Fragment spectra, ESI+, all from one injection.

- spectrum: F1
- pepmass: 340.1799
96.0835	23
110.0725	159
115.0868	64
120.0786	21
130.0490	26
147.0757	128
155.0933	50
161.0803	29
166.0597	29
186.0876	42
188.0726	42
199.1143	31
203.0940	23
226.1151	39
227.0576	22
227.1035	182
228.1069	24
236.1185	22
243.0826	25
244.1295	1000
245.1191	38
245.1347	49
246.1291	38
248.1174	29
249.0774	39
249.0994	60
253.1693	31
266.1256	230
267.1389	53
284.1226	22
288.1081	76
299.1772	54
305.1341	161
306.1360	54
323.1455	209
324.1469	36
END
Tentatively Alogliptin, Cn1c(=O)cc(N2CCCC(N)C2)n(Cc2ccccc2C#N)c1=O or a related isomer (C18H21N5O2, [M+H]+). A better scan would help confirm this. tR 1.2 min.
Possible structures for C18H21N5O2 [M+H]+ (probability): Alogliptin, Cn1c(=O)cc(N2CCCC(N)C2)n(Cc2ccccc2C#N)c1=O, p=31%; something else, p=69%

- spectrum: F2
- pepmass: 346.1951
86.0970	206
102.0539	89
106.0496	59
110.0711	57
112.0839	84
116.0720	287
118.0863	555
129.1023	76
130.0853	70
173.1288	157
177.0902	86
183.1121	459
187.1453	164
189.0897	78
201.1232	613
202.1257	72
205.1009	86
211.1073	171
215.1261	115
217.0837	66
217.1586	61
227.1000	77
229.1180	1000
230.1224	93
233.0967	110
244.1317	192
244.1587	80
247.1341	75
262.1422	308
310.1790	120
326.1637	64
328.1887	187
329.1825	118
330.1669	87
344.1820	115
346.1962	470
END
Tentatively Glu-Val-Val, CC(C)C(NC(=O)C(NC(=O)C(N)CCC(=O)O)C(C)C)C(=O)O or a related isomer (C15H27N3O6, [M+H]+). tR 1.2 min.
Possible structures for C15H27N3O6 [M+H]+ (probability): Glu-Val-Val, CC(C)C(NC(=O)C(NC(=O)C(N)CCC(=O)O)C(C)C)C(=O)O, p=36%; something else, p=64%

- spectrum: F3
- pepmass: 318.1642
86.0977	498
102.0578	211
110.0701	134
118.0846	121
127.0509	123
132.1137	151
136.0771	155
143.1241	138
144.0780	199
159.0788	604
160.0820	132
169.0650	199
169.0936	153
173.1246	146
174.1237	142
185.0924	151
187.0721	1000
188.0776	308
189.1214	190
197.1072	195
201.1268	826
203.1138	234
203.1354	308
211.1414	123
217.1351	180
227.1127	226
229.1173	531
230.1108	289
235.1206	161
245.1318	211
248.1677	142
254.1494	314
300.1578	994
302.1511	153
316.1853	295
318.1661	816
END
Precursor loses CH2O2 + H2O to 254.1494, C5H7NO3 to 189.1214. Tentative composition C13H24N3O6+. A better scan would help confirm this. tR 1.2 min.
Possible structures for C13H23N3O6 [M+H]+ (probability): Glu-Gly-Ile, CCC(C)C(NC(=O)CNC(=O)C(N)CCC(=O)O)C(=O)O, p=12%; Glu-Gly-Leu, CC(C)CC(NC(=O)CNC(=O)C(N)CCC(=O)O)C(=O)O, p=4%; something else, p=84%

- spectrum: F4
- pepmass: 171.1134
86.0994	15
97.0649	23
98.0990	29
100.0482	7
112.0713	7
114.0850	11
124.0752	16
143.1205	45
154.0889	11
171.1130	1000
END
Composition C8H15N2O2+; not identified further. A better scan would help confirm this. tR 1.3 min.

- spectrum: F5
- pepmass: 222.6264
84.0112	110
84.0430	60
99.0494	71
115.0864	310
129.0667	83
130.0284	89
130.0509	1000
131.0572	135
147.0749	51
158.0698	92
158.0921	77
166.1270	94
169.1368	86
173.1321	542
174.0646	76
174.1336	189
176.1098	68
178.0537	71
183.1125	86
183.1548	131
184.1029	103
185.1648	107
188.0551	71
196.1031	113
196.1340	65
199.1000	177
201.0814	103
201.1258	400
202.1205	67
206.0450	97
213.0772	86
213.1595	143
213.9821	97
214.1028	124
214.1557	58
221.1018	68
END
No confident formula. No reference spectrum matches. tR 1.3 min.

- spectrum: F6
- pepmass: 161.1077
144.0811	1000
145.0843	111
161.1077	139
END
Precursor loses NH3 to 144.0811. [M+H]+ of C10H12N2; best candidate, uncertain: Tryptamine, NCCc1c[nH]c2ccccc12. tR 1.3 min.
Possible structures for C10H12N2 [M+H]+ (probability): Tryptamine, NCCc1c[nH]c2ccccc12, p=69%; something else, p=31%

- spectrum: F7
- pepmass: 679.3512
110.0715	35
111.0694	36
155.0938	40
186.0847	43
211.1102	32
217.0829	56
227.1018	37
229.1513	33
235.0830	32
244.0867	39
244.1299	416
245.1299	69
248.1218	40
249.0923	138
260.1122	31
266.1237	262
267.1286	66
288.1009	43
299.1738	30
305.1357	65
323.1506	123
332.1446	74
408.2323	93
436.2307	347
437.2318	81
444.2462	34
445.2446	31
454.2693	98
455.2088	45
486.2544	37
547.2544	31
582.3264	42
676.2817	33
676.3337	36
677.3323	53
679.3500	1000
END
C29H47N10O9+; most likely C29H46N10O9 as [M+H]+. No structure assigned. A better scan would help confirm this. tR 1.3 min.
Possible structures for C29H46N10O9 [M+H]+ (probability): CC(C)CC(NC(=O)CNC(=O)C(CCC(N)=O)NC(=O)C(N)Cc1cnc[nH]1)C(=O)N1CCCC1C(=O)NC(CCC(N)=O)C(=O)O, p=10%; CCC(C)C(NC(=O)CNC(=O)C(CCC(N)=O)NC(=O)C(N)Cc1cnc[nH]1)C(=O)N1CCCC1C(=O)NC(CCC(N)=O)C(=O)O (in silico), p=3%; something else, p=87%

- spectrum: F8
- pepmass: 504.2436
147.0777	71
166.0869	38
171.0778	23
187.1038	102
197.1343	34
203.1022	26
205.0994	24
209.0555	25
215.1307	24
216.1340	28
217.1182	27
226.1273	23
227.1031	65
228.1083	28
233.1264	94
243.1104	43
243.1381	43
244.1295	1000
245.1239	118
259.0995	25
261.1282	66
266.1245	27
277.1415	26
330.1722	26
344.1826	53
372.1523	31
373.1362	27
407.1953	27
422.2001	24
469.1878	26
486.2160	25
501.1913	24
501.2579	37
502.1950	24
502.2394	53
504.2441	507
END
C24H34N5O7+; most likely C24H33N5O7 as [M+H]+. No structure assigned. A better scan would help confirm this. tR 1.3 min.
Possible structures for C24H33N5O7 [M+H]+ (probability): NC(=O)CCC(NC(=O)C1CCCN1C(=O)C(Cc1ccc(O)cc1)NC(=O)C1CCCN1)C(=O)O (in silico), p=19%; something else, p=81%

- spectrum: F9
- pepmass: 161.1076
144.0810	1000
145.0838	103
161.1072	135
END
Precursor loses NH3 to 144.0810. [M+H]+ of C10H12N2; best candidate, uncertain: Tryptamine, NCCc1c[nH]c2ccccc12. Likely class: Indoles and derivatives. tR 1.3 min.
Possible structures for C10H12N2 [M+H]+ (probability): Tryptamine, NCCc1c[nH]c2ccccc12, p=69%; something else, p=31%

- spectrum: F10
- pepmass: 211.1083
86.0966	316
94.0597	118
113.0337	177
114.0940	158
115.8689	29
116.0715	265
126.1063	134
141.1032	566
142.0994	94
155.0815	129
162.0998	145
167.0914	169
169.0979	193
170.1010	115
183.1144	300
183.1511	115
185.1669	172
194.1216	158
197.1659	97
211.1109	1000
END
Precursor loses CO to 183.1144, C2H2O to 169.0979. C10H15N2O3+; most likely C10H14N2O3 as [M+H]+. No structure assigned. A better scan would help confirm this. tR 1.4 min.

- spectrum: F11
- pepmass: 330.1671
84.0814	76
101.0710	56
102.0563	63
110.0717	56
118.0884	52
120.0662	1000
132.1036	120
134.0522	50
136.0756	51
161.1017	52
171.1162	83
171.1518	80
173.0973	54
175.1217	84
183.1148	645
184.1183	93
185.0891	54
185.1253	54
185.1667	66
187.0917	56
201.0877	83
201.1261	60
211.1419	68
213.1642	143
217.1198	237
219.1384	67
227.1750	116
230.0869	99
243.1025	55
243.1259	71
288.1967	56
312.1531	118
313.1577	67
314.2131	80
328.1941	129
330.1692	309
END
Tentative composition C14H24N3O6+. A better scan would help confirm this. tR 1.4 min.

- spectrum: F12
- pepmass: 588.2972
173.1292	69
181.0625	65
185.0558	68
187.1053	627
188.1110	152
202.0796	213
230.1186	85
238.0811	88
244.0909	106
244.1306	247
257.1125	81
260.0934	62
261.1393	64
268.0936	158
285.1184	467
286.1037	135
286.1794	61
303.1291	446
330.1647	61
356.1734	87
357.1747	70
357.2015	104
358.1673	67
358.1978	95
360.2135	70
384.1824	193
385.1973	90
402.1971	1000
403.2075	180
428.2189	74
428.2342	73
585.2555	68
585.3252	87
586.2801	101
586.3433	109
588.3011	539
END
Tentative composition C24H42N7O10+. tR 1.4 min.

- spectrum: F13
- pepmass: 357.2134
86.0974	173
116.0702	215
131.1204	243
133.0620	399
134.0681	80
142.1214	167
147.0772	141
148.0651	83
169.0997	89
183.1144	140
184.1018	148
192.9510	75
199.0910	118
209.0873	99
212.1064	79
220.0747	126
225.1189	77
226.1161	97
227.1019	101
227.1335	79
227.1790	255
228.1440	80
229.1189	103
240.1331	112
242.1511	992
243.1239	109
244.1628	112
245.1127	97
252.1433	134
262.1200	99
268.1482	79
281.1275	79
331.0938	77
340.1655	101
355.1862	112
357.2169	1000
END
By mass alone: 116.0702 C5H10NO2+, 86.0974 C5H12N+. Possible markers: 86.0974 (leucine or isoleucine immonium). No confident formula. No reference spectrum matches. tR 1.4 min.

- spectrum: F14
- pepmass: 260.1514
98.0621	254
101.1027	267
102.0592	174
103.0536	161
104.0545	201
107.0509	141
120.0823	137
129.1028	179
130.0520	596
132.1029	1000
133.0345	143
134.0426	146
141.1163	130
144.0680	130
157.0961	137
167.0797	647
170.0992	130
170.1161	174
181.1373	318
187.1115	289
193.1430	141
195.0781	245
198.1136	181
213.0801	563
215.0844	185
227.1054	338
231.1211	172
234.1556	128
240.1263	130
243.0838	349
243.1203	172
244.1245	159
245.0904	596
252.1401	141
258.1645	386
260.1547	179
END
Tentative composition C12H22NO5+. A better scan would help confirm this. Some main peaks are unassigned, so the spectrum may be mixed. tR 1.4 min.

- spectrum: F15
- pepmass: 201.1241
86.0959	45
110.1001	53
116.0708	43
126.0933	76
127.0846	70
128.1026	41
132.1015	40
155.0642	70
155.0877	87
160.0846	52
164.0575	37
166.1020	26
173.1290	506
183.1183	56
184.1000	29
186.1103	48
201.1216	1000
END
Precursor loses CO to 173.1290, C2H5NO2 to 126.0933. C9H17N2O3+; most likely C9H16N2O3 as [M+H]+. No structure assigned. Likely class: Carboxylic acids and derivatives. A better scan would help confirm this. tR 1.4 min.
Possible structures for C9H16N2O3 [M+H]+ (probability): CC(C)CC1N=C(O)C(CO)N=C1O, p=26%; Cyclo-(Ile-Ser), CCC(C)C1NC(=O)C(CO)NC1=O, p=12%; 1,3-diethyl-6-(hydroxymethyl)piperazine-2,5-dione, CCC1NC(=O)C(CO)N(CC)C1=O, p=5%; something else, p=57%

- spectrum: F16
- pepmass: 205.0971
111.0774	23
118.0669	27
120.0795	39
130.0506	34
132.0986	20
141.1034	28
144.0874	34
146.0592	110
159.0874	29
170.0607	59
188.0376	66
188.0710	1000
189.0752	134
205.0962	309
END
Precursor loses NH3 to 188.0710. Likely Tryptophan, NC(Cc1c[nH]c2ccccc12)C(=O)O (C11H12N2O2, [M+H]+). Likely class: Indoles and derivatives. tR 1.4 min.
Possible structures for C11H12N2O2 [M+H]+ (probability): Tryptophan, NC(Cc1c[nH]c2ccccc12)C(=O)O, p=80%; something else, p=20%

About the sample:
Organism: Staphylococcus epidermidis
Instrument: maXis
Study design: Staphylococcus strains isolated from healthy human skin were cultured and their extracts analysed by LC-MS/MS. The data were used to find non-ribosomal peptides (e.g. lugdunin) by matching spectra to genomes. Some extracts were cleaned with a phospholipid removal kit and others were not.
Extract: methanol
Setting: healthy human skin isolate
Medium: Tryptic Soy Broth
Material: bacterial culture supernatant extract
Study: Staphylococcus healthy skin isolates
